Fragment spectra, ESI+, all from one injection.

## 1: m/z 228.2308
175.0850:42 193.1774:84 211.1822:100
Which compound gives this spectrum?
Best ion formula, uncertain: C14H30NO+. This scan alone may not settle the call. Much of the strong signal is not assigned to this ion. Eluted at 19.7 min.

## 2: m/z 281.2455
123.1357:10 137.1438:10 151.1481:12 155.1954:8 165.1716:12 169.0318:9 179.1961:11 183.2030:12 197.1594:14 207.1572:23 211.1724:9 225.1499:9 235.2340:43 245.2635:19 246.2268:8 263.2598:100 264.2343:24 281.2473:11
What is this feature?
Composition C18H33O2+; not identified further. This scan alone may not settle the call. Much of the strong signal is not assigned to this ion. Eluted at 19.8 min.

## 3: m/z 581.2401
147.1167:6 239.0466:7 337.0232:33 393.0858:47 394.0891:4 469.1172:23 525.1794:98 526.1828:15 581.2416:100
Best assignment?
Precursor loses C4H8 to 525.1794. Small ions: 147.1167 C11H15+. Eluted at 19.3 min.

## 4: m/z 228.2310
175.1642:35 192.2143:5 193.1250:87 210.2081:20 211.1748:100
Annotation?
Best ion formula, uncertain: C14H30NO+. This scan alone may not settle the call. Much of the strong signal is not assigned to this ion. Eluted at 18.7 min.

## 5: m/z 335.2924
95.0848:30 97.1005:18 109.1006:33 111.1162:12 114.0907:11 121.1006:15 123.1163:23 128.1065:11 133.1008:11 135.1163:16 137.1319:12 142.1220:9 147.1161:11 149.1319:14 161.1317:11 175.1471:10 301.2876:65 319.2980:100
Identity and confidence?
C22H39O2+; most likely C22H38O2 as [M+H]+. No structure assigned. Estimated probability 0.75. Eluted at 18.9 min.
Fragment ions: 175.1471 = C13H19+ loss of C9H20O2; 161.1317 = C12H17+ loss of C10H22O2; 149.1319 = C11H17+ loss of C11H22O2; 147.1161 = C11H15+ loss of C11H24O2; 137.1319 = C10H17+ loss of C12H22O2; 135.1163 = C10H15+; 133.1008 = C10H13+; 123.1163 = C9H15+; 121.1006 = C9H13+; 111.1162 = C8H15+; 109.1006 = C8H13+; 97.1005 = C7H13+; 95.0848 = C7H11+

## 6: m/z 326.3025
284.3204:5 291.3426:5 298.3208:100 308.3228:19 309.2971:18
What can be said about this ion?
Composition C20H40NO2+; not identified further. This scan alone may not settle the call. Much of the strong signal is not assigned to this ion. Eluted at 19.8 min.

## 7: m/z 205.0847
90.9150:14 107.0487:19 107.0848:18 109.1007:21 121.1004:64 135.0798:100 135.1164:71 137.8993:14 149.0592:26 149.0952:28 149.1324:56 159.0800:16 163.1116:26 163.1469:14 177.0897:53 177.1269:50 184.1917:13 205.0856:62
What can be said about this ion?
Best ion formula, uncertain: C12H13O3+. Estimated probability 0.71. Eluted at 19.7 min.
Fragment ions: 205.0856 = C12H13O3+ precursor; 177.0897 = C11H13O2+ loss of CO; 159.0800 = C11H11O+ loss of CH2O2; 149.0952 = C10H13O+ loss of C2O2; 149.0592 = C9H9O2+ loss of C3H4O; 135.0798 = C9H11O+ loss of C3H2O2; 121.1004 = C9H13+ loss of C3O3; 107.0848 = C8H11+ loss of C4H2O3; 107.0487 = C7H7O+ loss of C5H6O2

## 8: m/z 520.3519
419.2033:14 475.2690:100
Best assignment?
Best ion formula, uncertain: C30H51NO4P+. This scan alone may not settle the call. Much of the strong signal is not assigned to this ion. Eluted at 19.7 min.

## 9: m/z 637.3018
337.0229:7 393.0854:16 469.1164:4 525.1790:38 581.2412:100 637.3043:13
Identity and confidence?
Precursor loses C4H8 to 581.2412. Ranked ion formulas (unconfirmed): C29H49O15+ (92% of fragment height); C28H46N4NaO11+ (100% of fragment height). If C29H49O15+: main product ions: 581.2412 C25H41O15+, 525.1790 C21H33O15+, 469.1164 C17H25O15+, 393.0854 C11H21O15+, 337.0229 C7H13O15+. Eluted at 19.8 min.

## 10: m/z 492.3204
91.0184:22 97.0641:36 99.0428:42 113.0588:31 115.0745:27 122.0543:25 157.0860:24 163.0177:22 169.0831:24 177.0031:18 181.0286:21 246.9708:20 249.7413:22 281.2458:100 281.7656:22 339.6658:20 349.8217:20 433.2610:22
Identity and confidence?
Best ion formula, uncertain: C28H47NO4P+. This scan alone may not settle the call. Eluted at 19.4 min.

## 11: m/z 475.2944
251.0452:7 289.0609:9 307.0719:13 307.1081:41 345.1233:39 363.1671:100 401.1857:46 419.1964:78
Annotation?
Best ion formula, uncertain: C28H44O4P+. Much of the strong signal is not assigned to this ion. Eluted at 18.9 min.

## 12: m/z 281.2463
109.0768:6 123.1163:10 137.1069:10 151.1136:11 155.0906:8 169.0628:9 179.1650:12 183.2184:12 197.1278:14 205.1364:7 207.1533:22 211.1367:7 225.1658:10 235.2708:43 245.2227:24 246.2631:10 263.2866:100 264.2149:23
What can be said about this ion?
Composition C18H33O2+; not identified further. This scan alone may not settle the call. Much of the strong signal is not assigned to this ion. Eluted at 18.8 min.

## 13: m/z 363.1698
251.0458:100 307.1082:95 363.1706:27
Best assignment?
C20H28O4P+; most likely C20H27O4P as [M+H]+. No structure assigned. Likely class: Organic phosphoric acids and derivatives. Estimated probability 0.72. Eluted at 19.6 min.
Fragment ions: 363.1706 = C20H28O4P+ precursor; 307.1082 = C16H20O4P+ loss of C4H8; 251.0458 = C12H12O4P+ loss of C8H16
Candidates for C20H27O4P [M+H]+, with the chance of each: bis(4-tert-butylphenyl) hydrogen phosphate, CC(C)(C)c1ccc(OP(=O)(O)Oc2ccc(C(C)(C)C)cc2)cc1 0.28; bis(2-tert-butylphenyl) hydrogen phosphate, CC(C)(C)c1ccccc1OP(=O)(O)Oc1ccccc1C(C)(C)C 0.08; not listed 0.64

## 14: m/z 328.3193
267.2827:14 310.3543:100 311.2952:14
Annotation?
Best ion formula, uncertain: C20H42NO2+. Much of the strong signal is not assigned to this ion. Eluted at 19.0 min.

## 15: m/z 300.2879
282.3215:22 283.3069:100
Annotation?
Composition C18H38NO2+; not identified further. Much of the strong signal is not assigned to this ion. Eluted at 19.4 min.

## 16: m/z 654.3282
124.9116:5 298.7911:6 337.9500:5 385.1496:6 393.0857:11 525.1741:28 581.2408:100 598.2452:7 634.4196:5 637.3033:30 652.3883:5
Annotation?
Best ion formula, uncertain: C33H54NO8P2+. Estimated probability 0.58. Eluted at 19.8 min.
Fragment ions: 637.3033 = C33H51O8P2+ loss of NH3; 581.2408 = C29H43O8P2+ loss of C4H11N; 393.0857 = C15H23O8P2+
Candidates for C33H50O8P2 [M+NH4]+, with the chance of each: CC(C)(C)c1ccc(OP2(=O)OCC3(CO2)COP(=O)(Oc2ccc(C(C)(C)C)cc2C(C)(C)C)OC3)c(C(C)(C)C)c1 0.33; not listed 0.67

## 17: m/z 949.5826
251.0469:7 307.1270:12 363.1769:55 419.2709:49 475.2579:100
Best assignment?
Best ion formula, uncertain: C56H87O8P2+. This scan alone may not settle the call. Estimated probability 0.71. Eluted at 19.7 min.
Candidates for C28H43O4P [2M+H]+, with the chance of each: bis(2,4-ditert-butylphenyl) hydrogen phosphate, CC(C)(C)c1ccc(OP(=O)(O)Oc2ccc(C(C)(C)C)cc2C(C)(C)C)c(C(C)(C)C)c1 0.29; bis(2,6-ditert-butylphenyl) hydrogen phosphate, CC(C)(C)c1cccc(C(C)(C)C)c1OP(=O)(O)Oc1c(C(C)(C)C)cccc1C(C)(C)C 0.03; not listed 0.68

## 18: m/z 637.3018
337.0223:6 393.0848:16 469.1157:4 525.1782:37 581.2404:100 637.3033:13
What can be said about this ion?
Precursor loses C4H8 to 581.2404. Ranked ion formulas (unconfirmed): C29H49O15+ (96% of fragment height). Eluted at 18.7 min.

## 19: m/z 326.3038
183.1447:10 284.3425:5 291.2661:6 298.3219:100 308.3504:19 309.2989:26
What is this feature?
Composition C20H40NO2+; not identified further. This scan alone may not settle the call. Much of the strong signal is not assigned to this ion. Eluted at 18.7 min.

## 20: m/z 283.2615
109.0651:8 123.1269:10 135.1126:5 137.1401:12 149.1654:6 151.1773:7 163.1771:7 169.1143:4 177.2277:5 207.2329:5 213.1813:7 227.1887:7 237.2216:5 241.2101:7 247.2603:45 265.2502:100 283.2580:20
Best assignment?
C18H35O2+; most likely C18H34O2 as [M+H]+. No structure assigned. Eluted at 18.8 min.

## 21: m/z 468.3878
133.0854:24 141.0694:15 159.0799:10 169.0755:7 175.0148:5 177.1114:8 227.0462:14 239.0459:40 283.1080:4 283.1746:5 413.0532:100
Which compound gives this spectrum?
Best ion formula, uncertain: C24H54NO7+. Much of the strong signal is not assigned to this ion. Eluted at 19.1 min.

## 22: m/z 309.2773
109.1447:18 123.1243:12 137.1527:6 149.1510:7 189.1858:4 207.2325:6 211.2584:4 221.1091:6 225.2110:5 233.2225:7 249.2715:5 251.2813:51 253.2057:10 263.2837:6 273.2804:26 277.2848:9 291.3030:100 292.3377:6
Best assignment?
Composition C20H37O2+; not identified further. This scan alone may not settle the call. Much of the strong signal is not assigned to this ion. Eluted at 18.7 min.

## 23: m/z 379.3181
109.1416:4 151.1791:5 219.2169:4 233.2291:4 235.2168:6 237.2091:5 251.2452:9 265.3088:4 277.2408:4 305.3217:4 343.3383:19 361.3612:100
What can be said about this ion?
Composition C24H43O3+; not identified further. This scan alone may not settle the call. Much of the strong signal is not assigned to this ion. Eluted at 19.6 min.

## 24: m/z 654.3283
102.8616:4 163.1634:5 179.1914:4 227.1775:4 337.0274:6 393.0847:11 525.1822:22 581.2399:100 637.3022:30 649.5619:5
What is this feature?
Best ion formula, uncertain: C33H54NO8P2+. Estimated probability 0.58. Eluted at 18.8 min.
Fragment ions: 637.3022 = C33H51O8P2+ loss of NH3; 581.2399 = C29H43O8P2+ loss of C4H11N; 393.0847 = C15H23O8P2+; 227.1775 = C17H23+
Candidates for C33H50O8P2 [M+NH4]+, with the chance of each: CC(C)(C)c1ccc(OP2(=O)OCC3(CO2)COP(=O)(Oc2ccc(C(C)(C)C)cc2C(C)(C)C)OC3)c(C(C)(C)C)c1 0.33; not listed 0.67

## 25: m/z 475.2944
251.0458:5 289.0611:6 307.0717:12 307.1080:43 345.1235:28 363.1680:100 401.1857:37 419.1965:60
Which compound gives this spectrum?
Best ion formula, uncertain: C28H44O4P+. Much of the strong signal is not assigned to this ion. Eluted at 19.9 min.

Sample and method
Species: Homo sapiens
Instrument: LTQ Orbitrap Velos
Material: primary human microvascular endothelial cells
Treatment: icMERS-CoV infection
Time: 36 h
Extract: MPLEx chloroform phase (lipids)
Method: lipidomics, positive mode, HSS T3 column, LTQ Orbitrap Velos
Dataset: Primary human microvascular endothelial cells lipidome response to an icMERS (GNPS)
Tags: omics, lipidomics, MERS-CoV
